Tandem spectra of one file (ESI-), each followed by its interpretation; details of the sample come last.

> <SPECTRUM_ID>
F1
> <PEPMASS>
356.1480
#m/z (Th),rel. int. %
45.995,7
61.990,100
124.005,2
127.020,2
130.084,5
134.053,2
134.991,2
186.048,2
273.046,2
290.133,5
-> Formula candidates: C12H26N3O7S- (75% of fragment height). RT = 248 s

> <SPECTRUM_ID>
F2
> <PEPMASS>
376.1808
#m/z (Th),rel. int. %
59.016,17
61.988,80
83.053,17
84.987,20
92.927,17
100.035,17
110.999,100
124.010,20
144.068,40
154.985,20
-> Small ions: 144.068 C6H10NO3-, 59.016 C2H3O2-. RT = 248 s

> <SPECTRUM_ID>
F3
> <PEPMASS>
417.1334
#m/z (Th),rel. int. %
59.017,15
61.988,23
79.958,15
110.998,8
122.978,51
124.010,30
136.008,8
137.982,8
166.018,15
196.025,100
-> No annotation. RT = 248 s

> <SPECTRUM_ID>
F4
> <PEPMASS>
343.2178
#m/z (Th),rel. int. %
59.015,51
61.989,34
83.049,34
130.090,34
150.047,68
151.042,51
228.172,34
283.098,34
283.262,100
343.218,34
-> Small ions: 59.015 C2H3O2-. RT = 249 s

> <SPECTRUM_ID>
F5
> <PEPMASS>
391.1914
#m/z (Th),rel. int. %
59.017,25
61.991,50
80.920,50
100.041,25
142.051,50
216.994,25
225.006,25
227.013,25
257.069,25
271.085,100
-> No annotation. RT = 249 s

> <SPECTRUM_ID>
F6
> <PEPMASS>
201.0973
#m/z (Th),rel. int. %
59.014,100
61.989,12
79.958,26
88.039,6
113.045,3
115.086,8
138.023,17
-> Formula candidates: C7H13N4O3- (48% of fragment height). RT = 250 s

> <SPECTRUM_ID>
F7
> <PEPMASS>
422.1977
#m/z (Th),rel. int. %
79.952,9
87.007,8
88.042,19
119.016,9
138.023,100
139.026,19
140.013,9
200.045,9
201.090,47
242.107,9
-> Small ions: 88.042 C3H6NO2-. RT = 251 s

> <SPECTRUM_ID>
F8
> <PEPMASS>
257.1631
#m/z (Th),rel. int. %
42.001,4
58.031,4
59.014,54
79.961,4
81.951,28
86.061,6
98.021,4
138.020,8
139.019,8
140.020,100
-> Small ions: 86.061 C4H8NO-. RT = 252 s

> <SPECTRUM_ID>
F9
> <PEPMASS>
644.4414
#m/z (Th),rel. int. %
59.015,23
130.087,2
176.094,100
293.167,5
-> Small ions: 59.015 C2H3O2-. Formula candidates: C38H63NO5P- (94% of fragment height). RT = 253 s

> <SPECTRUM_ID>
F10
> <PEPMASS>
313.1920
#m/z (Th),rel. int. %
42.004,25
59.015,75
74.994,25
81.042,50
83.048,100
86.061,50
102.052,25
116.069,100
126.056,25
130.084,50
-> Small ions: 86.061 C4H8NO-, 59.015 C2H3O2-. RT = 254 s

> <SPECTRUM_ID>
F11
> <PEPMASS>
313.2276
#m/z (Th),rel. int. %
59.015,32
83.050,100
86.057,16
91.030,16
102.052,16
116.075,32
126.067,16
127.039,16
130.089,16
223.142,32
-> Small ions: 59.015 C2H3O2-. RT = 254 s

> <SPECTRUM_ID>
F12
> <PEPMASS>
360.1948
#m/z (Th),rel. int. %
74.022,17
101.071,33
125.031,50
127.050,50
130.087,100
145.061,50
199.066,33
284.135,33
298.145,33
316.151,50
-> Small ions: 145.061 C5H9N2O3-. Formula candidates: C16H30N3O4S- (75% of fragment height). RT = 254 s

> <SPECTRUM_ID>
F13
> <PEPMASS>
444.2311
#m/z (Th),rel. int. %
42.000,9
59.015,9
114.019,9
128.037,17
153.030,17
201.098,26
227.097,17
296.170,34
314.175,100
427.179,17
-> Small ions: 114.019 C4H4NO3-, 59.015 C2H3O2-. RT = 255 s

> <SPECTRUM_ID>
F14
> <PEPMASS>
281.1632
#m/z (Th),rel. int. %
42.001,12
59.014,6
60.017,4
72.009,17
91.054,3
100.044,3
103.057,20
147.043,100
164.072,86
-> Small ions: 72.009 C2H2NO2-, 59.014 C2H3O2-. The spectrum may be mixed. RT = 255 s

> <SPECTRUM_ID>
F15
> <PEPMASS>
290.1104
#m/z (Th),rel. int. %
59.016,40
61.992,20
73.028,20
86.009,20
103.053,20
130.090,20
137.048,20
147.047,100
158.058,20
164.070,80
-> Small ions: 59.016 C2H3O2-. Formula candidates: C12H15F3N3O2- (74% of fragment height). RT = 255 s

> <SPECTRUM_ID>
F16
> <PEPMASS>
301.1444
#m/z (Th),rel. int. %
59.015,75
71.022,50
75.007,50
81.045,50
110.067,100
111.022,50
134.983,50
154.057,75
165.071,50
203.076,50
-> Best ion formula, uncertain: C18H21O4-. The call may need more than this one scan. Much of the strong signal is not assigned to this ion. RT = 255 s

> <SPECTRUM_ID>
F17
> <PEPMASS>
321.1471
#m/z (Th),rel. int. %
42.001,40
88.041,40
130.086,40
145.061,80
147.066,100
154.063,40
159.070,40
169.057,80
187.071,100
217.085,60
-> Small ions: 145.061 C5H9N2O3-, 88.041 C3H6NO2-. RT = 255 s

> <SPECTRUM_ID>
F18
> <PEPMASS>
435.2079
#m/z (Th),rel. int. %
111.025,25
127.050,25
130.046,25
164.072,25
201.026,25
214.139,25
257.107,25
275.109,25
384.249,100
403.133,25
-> No annotation. RT = 255 s

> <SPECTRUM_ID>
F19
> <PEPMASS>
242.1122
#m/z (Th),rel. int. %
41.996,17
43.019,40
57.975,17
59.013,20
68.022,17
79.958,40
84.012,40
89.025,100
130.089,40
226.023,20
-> Small ions: 89.025 C3H5O3-, 43.019 C2H3O-. Commonly read as 89.025 (lactate), though other structures fit. RT = 256 s

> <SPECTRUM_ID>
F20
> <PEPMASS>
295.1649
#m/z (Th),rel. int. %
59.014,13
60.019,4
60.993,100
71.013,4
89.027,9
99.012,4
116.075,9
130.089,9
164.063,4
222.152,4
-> Small ions: 59.014 C2H3O2-. Formula candidates: C15H23N2O4- (64% of fragment height). RT = 256 s

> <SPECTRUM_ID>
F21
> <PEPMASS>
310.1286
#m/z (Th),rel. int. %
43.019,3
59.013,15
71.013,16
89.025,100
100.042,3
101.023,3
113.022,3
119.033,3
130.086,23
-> Best ion formula, uncertain: C15H20NO6-. RT = 256 s.
Peak assignments: 71.013 C3H3O2- | 89.025 C3H5O3-

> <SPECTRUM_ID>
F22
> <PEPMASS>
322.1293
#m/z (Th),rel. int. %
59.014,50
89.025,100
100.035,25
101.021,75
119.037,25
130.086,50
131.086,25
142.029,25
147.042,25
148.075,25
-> Small ions: 89.025 C3H5O3-, 59.014 C2H3O2-. Commonly read as 89.025 (lactate), though other structures fit. RT = 256 s

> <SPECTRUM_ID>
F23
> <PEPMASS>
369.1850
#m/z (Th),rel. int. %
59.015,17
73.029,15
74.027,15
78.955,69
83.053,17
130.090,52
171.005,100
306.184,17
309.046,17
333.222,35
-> Small ions: 73.029 C3H5O2-, 59.015 C2H3O2-. RT = 256 s

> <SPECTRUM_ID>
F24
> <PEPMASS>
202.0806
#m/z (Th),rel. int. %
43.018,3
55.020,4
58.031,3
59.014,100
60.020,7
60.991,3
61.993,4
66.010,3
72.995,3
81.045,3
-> Best ion formula, uncertain: C7H12N3O4-. This ion alone may not settle the call. RT = 257 s.
Peak assignments: 59.014 C2H3O2- (loss of C5H9N3O2)

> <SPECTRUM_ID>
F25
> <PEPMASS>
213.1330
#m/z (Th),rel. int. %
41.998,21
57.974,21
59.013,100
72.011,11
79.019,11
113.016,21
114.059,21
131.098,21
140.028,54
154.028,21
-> Unassigned. RT = 258 s

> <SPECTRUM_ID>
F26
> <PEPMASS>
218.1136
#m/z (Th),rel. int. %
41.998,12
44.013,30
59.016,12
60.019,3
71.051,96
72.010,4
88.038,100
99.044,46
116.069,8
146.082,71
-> Likely formula C8H17N3O4 ([M-H]-, ion C8H16N3O4-). RT = 258 s.
Peak assignments: 41.998 CNO- (loss of C7H16N2O3) | 44.013 CH2NO- (loss of C7H14N2O3) | 59.016 C2H3O2- (loss of C6H13N3O2) | 71.051 C4H7O- (loss of C4H9N3O3) | 146.082 C6H12NO3- (loss of C2H4N2O)

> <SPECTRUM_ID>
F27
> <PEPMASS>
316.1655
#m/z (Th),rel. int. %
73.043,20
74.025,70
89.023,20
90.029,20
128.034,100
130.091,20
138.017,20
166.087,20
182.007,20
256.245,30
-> Small ions: 74.025 C2H4NO2-, 73.043 C2H5N2O-. Commonly read as 74.025 (glycinate), though other structures fit. RT = 258 s

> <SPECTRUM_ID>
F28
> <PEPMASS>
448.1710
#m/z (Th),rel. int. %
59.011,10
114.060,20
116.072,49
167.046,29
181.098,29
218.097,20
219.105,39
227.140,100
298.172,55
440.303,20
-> Small ions: 116.072 C5H10NO2-. RT = 258 s

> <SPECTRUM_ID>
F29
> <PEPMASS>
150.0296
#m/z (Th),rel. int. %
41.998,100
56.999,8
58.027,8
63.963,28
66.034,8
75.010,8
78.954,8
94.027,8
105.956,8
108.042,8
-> Formula candidates: C6H4N3O2- (38% of fragment height). Top candidate: [M-H]- of C6H5N3O2. Under C6H4N3O2-: fragments: 56.999 C2HO2-, 41.998 CNO-. RT = 259 s

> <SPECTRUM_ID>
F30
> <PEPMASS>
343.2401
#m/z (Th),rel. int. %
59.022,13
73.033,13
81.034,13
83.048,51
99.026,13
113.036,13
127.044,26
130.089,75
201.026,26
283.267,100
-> Small ions: 113.036 C4H5N2O2-. RT = 259 s

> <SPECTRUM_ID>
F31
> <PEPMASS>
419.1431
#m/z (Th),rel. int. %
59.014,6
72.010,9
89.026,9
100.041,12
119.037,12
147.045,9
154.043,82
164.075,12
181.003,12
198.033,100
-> Formula candidates: C21H21F2N2O5- (97% of fragment height). Top candidate: [M-H]- of C21H22F2N2O5. Under C21H21F2N2O5-: peaks explained: 164.075 C6H11FNO3-, 147.045 C9H7O2-, 119.037 C4H7O4-, 100.041 C4H6NO2-, 89.026 C3H5O3-, 72.010 C2H2NO2-, 59.014 C2H3O2-. RT = 259 s

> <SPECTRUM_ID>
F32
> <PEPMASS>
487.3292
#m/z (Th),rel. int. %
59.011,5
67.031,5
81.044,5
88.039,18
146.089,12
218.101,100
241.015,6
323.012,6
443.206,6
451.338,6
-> Small ions: 88.039 C3H6NO2-, 67.031 C3H3N2-. RT = 259 s

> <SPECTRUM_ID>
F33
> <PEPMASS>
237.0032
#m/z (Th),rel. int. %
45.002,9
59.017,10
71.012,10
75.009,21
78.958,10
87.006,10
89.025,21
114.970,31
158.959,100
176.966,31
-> Losses from the precursor: C6H6 to 158.959. Small ions: 75.009 C2H3O3-. RT = 260 s

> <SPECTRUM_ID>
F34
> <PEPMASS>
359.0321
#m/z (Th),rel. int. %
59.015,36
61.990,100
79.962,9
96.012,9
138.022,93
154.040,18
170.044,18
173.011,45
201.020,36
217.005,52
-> Small ions: 59.015 C2H3O2-. Formula candidates: C9H16N2O9PS- (90% of fragment height). RT = 262 s

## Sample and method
Organism: Haliotis discus hannai
Instrument: ABI Sciex 5600 TripleTOF
Treatment: 31 °C acute heat for 3 hours
Acclimation: 30 °C for 62 days
Material: hepatopancreas
Method: negative ion mode, HILIC
Sample: heat exposure: group H exposure to 31°C for 3hours; chromatography: HILIC; Acquity UPLC BEH Amide (100 x 2.1mm, 1.7µm)
Study: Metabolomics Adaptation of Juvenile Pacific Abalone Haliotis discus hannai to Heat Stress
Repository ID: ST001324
